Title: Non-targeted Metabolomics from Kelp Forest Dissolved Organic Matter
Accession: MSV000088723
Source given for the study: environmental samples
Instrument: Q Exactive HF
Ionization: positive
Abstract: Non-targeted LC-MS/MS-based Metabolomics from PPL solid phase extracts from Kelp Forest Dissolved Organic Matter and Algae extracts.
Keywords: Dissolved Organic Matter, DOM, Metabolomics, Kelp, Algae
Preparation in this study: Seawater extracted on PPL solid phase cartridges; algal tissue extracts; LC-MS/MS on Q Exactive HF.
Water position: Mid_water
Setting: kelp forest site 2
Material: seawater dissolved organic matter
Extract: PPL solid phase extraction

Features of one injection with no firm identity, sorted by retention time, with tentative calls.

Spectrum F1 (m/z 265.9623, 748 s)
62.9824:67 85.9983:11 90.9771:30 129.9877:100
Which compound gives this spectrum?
Reads as inorganic or metal-containing ion.

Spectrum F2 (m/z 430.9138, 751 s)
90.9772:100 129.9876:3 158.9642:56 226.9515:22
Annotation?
Probably not a sample metabolite as such: salt cluster ion, C6H6O12Na7+.

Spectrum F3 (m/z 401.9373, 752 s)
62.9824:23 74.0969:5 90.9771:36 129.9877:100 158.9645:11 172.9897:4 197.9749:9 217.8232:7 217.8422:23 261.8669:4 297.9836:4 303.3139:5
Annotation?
Reads as inorganic or metal-containing ion.

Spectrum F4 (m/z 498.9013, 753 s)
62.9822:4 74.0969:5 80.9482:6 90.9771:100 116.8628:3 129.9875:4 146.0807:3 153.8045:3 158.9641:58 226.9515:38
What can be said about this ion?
Probably not a sample metabolite as such: salt cluster ion, C7H3O10F6Na6+.

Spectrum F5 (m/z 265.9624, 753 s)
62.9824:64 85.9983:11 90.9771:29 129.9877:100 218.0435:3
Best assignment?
Reads as inorganic or metal-containing ion.

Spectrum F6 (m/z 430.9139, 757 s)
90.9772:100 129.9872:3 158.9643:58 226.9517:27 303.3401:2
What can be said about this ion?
Probably not a sample metabolite as such: salt cluster ion, C6H6O12Na7+.

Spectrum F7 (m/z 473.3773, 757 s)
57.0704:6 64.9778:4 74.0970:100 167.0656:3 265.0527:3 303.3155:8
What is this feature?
Tentative formulas, best first: C26H53N2O3S+ (59% of fragment height). By mass alone: 74.0970 C4H12N+, 57.0704 C4H9+.

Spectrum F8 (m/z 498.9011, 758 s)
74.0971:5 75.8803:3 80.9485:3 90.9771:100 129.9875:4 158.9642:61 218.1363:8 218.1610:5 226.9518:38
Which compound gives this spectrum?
Probably not a sample metabolite as such: salt cluster ion, C7H3O10F6Na6+.

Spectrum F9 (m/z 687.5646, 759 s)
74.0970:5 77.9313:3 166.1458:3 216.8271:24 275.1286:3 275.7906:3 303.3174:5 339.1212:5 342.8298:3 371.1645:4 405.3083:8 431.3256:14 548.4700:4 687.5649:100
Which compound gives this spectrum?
By mass alone: 74.0970 C4H12N+.

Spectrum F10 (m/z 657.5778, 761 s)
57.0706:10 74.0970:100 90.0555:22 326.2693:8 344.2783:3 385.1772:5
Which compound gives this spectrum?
Tentative formulas, best first: C38H77N2O6+ (68% of fragment height). By mass alone: 90.0555 C3H8NO2+, 74.0970 C4H12N+.

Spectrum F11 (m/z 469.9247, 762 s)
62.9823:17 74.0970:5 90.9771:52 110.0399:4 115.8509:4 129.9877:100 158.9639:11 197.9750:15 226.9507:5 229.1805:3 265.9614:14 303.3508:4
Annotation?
Reads as inorganic or metal-containing ion.

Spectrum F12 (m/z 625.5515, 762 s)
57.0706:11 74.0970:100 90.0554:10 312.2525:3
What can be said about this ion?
Tentative formulas, best first: C37H73N2O5+ (64% of fragment height). Top candidate: [M+H]+ of C37H72N2O5. Assuming C37H73N2O5+: assigned ions: 90.0554 C3H8NO2+, 74.0970 C4H12N+, 57.0706 C4H9+.

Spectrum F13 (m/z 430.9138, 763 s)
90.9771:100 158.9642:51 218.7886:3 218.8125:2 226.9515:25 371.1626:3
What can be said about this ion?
Probably not a sample metabolite as such: salt cluster ion, C6H6O12Na7+.

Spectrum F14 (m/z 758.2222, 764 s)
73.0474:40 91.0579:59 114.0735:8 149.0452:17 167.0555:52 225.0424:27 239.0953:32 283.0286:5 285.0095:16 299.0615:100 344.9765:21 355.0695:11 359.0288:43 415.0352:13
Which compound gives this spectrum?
Reads as siloxane background ion.

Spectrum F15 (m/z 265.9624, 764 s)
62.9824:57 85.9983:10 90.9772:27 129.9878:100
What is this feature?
Reads as inorganic or metal-containing ion.
